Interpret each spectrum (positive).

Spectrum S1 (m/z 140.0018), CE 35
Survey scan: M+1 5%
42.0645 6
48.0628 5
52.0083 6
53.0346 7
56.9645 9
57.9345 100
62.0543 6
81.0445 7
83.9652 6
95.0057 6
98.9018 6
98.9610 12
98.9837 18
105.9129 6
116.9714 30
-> Reads as inorganic or metal-containing ion. RT = 9.4 min

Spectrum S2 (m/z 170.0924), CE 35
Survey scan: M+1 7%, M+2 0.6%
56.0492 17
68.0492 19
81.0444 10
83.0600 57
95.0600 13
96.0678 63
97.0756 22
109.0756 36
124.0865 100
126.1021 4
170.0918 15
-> Likely 1-Methyl-L-histidine, Cn1cnc(CC(N)C(=O)O)c1 (C7H11N3O2, [M+H]+). Likely class: Carboxylic acids and derivatives. RT = 9.5 min.
Possible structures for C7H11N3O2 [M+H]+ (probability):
88% 1-Methyl-L-histidine, Cn1cnc(CC(N)C(=O)O)c1
12% not listed
Annotated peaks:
56.0492: C3H6N+
68.0492: C4H6N+
81.0444: C4H5N2+ (*c1cn(C)cn1)
83.0600: C4H7N2+ (*c1cn(C)cn1)
95.0600: C5H7N2+ (*Cc1cn(C)cn1)
97.0756: C5H9N2+ (*Cc1cn(C)cn1)
109.0756: C6H9N2+ (loss of CH3NO2)
124.0865: C6H10N3+ (loss of CH2O2)
126.1021: C6H12N3+ (loss of CO2)
170.0918: C7H12N3O2+ (precursor)

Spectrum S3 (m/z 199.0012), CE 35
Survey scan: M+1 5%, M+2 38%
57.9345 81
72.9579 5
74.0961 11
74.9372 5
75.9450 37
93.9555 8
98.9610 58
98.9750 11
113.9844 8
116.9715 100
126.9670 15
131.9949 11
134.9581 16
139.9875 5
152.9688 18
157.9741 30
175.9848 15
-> Reads as inorganic or metal-containing ion. RT = 9.5 min

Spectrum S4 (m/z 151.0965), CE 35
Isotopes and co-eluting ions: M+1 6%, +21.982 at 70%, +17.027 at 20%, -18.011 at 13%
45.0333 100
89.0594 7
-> Likely Triethylene glycol, OCCOCCOCCO (C6H14O4, [M+H]+). Likely class: Organooxygen compounds. RT = 9.5 min.
Possible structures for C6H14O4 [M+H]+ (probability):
77% Triethylene glycol, OCCOCCOCCO
23% not listed
Annotated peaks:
45.0333: C2H5O+
89.0594: C4H9O2+ (*CCOCCO)

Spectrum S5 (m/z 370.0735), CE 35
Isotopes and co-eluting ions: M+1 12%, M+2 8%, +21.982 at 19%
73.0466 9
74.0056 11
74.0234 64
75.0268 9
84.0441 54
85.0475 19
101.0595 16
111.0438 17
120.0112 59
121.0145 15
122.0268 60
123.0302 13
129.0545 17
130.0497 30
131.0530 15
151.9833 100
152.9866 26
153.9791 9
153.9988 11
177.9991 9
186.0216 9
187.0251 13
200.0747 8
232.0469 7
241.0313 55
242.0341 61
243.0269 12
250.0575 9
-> Tentatively NC(CCC(=O)NC(CSSCC(N)C(=O)O)C(=O)O)C(=O)O (C11H19N3O7S2, [M+H]+). Likely class: Carboxylic acids and derivatives. RT = 9.5 min.
Possible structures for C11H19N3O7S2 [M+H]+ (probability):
50% NC(CCC(=O)NC(CSSCC(N)C(=O)O)C(=O)O)C(=O)O
50% not listed
Annotated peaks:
74.0056: C2H4NS+
74.0234: C2H4NO2+
84.0441: C4H6NO+
101.0595: C5H9O2+
111.0438: C6H7O2+
120.0112: C3H6NO2S+
122.0268: C3H8NO2S+
129.0545: C6H9O3+
130.0497: C5H8NO3+
151.9833: C3H6NO2S2+
153.9791: C2H4NO5S+
153.9988: C3H8NO2S2+
177.9991: C5H8NO2S2+
186.0216: C7H8NO3S+
232.0469: C5H14NO7S+
241.0313: C6H13N2O4S2+
242.0341: C9H10N2O4S+•
243.0269: C5H11N2O7S+

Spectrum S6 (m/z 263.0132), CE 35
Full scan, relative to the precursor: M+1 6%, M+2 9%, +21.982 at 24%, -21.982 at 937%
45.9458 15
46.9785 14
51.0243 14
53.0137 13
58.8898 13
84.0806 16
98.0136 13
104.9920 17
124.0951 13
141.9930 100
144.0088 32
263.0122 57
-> Likely Cystine, NC(CSSCC(N)C(=O)O)C(=O)O (C6H12N2O4S2, [M+Na]+). Likely class: Carboxylic acids and derivatives. RT = 9.5 min.
Possible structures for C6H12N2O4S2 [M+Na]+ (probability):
83% Cystine, NC(CSSCC(N)C(=O)O)C(=O)O
17% not listed
Annotated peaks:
53.0137: C2HN2+
84.0806: C5H10N+
141.9930: C3H5NNaO2S+
144.0088: C3H7NNaO2S+
263.0122: C6H12N2NaO4S2+ (precursor)

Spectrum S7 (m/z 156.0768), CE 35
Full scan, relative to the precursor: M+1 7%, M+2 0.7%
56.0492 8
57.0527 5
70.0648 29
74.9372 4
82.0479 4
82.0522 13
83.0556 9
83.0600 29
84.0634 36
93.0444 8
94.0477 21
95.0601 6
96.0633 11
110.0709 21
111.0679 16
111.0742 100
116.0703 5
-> Composition C6H10N3O2+; not identified further. Much of the strong signal is not assigned to this ion. RT = 9.5 min

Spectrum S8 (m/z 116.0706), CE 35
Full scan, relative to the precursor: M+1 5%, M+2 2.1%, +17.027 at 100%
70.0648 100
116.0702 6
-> Likely Proline, O=C(O)C1CCCN1 (C5H9NO2, [M+H]+). Likely class: Carboxylic acids and derivatives. This scan alone may not settle the call. RT = 9.5 min.
Possible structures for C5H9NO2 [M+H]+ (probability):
86% Proline, O=C(O)C1CCCN1
14% not listed
Annotated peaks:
70.0648: C4H8N+ pyrrolinium (proline/pyrrolidine immonium)
116.0702: C5H10NO2+ (precursor)

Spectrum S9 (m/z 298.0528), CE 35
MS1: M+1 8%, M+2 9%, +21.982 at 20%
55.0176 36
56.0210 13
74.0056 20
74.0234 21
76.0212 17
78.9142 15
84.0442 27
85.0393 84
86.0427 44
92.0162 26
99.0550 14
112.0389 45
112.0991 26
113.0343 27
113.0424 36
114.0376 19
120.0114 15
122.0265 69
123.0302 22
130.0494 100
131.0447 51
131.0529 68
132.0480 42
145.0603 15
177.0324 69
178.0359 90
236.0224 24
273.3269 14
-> Tentatively Cystinylglycine, NC(CSSCC(N)C(=O)NCC(=O)O)C(=O)O or a related isomer (C8H15N3O5S2, [M+H]+). Likely class: Carboxylic acids and derivatives. RT = 9.4 min.
Possible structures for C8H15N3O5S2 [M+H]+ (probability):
68% Cystinylglycine, NC(CSSCC(N)C(=O)NCC(=O)O)C(=O)O
10% NCC(=O)NC(CSSCC(N)C(=O)O)C(=O)O
22% not listed
Annotated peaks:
55.0176: C3H3O+
74.0056: C2H4NS+
74.0234: C2H4NO2+
76.0212: C2H6NS+
84.0442: C4H6NO+
85.0393: C3H5N2O+
92.0162: C2H6NOS+
99.0550: C4H7N2O+
112.0389: C5H6NO2+
113.0343: C4H5N2O2+
113.0424: C6H9S+
114.0376: C5H8NS+
120.0114: C3H6NO2S+
122.0265: C3H8NO2S+
130.0494: C5H8NO3+
131.0447: C4H7N2O3+
131.0529: C6H11OS+
132.0480: C5H10NOS+
145.0603: C5H9N2O3+
177.0324: C5H9N2O3S+
178.0359: C6H12NOS2+

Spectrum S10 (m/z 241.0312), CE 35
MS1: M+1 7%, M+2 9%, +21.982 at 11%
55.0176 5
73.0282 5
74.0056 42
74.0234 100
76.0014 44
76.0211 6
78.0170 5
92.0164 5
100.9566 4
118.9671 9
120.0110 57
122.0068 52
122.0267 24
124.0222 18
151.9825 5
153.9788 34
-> Likely Cystine, NC(CSSCC(N)C(=O)O)C(=O)O (C6H12N2O4S2, [M+H]+). Likely class: Carboxylic acids and derivatives. RT = 9.5 min.
Possible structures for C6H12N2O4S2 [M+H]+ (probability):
88% Cystine, NC(CSSCC(N)C(=O)O)C(=O)O
12% not listed
Annotated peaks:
55.0176: C3H3O+
73.0282: C3H5O2+
74.0056: C2H4NS+
74.0234: C2H4NO2+
76.0211: C2H6NS+
92.0164: C2H6NOS+
120.0110: C3H6NO2S+
122.0267: C3H8NO2S+
151.9825: C3H6NO2S2+ (loss of C3H7NO2)

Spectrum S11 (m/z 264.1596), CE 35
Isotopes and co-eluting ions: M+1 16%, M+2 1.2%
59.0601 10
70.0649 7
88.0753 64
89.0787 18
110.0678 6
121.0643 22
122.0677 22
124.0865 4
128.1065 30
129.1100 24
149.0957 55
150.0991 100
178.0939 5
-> C15H22NO3+; most likely C15H21NO3 as [M+H]+. No structure assigned. Much of the strong signal is not assigned to this ion. RT = 9.5 min

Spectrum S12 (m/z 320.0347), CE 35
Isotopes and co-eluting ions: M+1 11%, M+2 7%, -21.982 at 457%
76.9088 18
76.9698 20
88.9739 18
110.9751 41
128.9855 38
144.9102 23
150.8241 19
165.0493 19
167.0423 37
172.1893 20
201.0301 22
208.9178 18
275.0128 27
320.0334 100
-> Likely Cystinylglycine, NC(CSSCC(N)C(=O)NCC(=O)O)C(=O)O or a close isomer (C8H15N3O5S2, [M+Na]+). Likely class: Carboxylic acids and derivatives. Another ion of the same compound would help confirm this. RT = 9.5 min.
Annotated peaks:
76.9698: CHO2S+
110.9751: CH3O4S+
128.9855: CH5O5S+
165.0493: C4H9N2O5+
167.0423: C5H8N2NaO3+
201.0301: C5H10N2NaO3S+
275.0128: C7H12N2NaO4S2+ (loss of CH3NO)
320.0334: C8H15N3NaO5S2+ (precursor)

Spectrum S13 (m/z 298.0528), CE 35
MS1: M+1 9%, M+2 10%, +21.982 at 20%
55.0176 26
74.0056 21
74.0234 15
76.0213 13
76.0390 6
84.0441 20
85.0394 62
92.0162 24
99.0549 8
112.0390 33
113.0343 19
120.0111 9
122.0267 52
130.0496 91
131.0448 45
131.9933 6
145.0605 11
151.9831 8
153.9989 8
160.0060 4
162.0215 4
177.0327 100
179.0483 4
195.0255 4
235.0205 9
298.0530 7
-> Likely Cystinylglycine, NC(CSSCC(N)C(=O)NCC(=O)O)C(=O)O or a close isomer (C8H15N3O5S2, [M+H]+). Likely class: Carboxylic acids and derivatives. RT = 9.5 min.
Possible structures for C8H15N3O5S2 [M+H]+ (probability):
83% Cystinylglycine, NC(CSSCC(N)C(=O)NCC(=O)O)C(=O)O
4% NCC(=O)NC(CSSCC(N)C(=O)O)C(=O)O
13% not listed
Annotated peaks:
55.0176: C3H3O+
74.0056: C2H4NS+
74.0234: C2H4NO2+
76.0213: C2H6NS+
76.0390: C2H6NO2+
84.0441: C4H6NO+
85.0394: C3H5N2O+
92.0162: C2H6NOS+
99.0549: C4H7N2O+
112.0390: C5H6NO2+
113.0343: C4H5N2O2+
120.0111: C3H6NO2S+
122.0267: C3H8NO2S+
130.0496: C5H8NO3+
131.0448: C4H7N2O3+
145.0605: C5H9N2O3+
151.9831: C3H6NO2S2+
153.9989: C3H8NO2S2+
160.0060: C5H6NO3S+
162.0215: C5H8NO3S+
177.0327: C5H9N2O3S+
179.0483: C5H11N2O3S+
195.0255: C5H11N2O2S2+
235.0205: C7H11N2O3S2+ (loss of CH5NO2)
298.0530: C8H16N3O5S2+ (precursor)

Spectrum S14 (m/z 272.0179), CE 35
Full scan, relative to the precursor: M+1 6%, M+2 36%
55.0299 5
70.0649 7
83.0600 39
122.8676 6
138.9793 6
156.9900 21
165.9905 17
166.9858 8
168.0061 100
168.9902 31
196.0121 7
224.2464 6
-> By mass alone: 70.0649 C4H8N+. RT = 9.5 min

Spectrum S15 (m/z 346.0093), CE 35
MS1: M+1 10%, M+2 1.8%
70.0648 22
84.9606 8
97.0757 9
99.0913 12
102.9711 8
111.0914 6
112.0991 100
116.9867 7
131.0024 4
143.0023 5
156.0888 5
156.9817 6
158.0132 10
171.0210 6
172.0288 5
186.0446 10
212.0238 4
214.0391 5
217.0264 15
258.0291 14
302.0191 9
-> Reads as metal adduct ion. RT = 9.5 min

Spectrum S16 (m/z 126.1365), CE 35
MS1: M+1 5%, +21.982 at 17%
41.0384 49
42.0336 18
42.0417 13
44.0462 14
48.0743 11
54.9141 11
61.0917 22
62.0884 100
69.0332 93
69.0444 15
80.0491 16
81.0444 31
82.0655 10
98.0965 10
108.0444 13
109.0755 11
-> No confident match or formula. RT = 9.5 min

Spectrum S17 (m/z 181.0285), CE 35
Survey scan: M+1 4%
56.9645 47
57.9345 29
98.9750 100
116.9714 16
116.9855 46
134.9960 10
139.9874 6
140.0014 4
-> Reads as inorganic or metal-containing ion. RT = 9.5 min

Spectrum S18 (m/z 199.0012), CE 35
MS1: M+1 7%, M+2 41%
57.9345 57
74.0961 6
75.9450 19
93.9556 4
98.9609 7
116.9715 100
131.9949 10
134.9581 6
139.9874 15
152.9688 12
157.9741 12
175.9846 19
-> Reads as inorganic or metal-containing ion. RT = 9.4 min

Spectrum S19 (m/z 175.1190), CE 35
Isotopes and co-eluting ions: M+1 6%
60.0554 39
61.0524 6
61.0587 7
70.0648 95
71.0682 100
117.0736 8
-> Composition C6H15N4O2+; not identified further. Likely class: Carboxylic acids and derivatives. RT = 9.5 min.
Annotated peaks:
70.0648: C4H8N+

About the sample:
Organism: Homo sapiens
Instrument: Thermo Orbitrap Fusion Lumos Tribrid
Method: HILIC positive
Time: day 28 after CAR T infusion
Treatment: CD19 CAR T cell therapy
Clinical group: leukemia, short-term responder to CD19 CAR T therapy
Material: bone marrow serum
Run details: outcome: Short term responders
Title: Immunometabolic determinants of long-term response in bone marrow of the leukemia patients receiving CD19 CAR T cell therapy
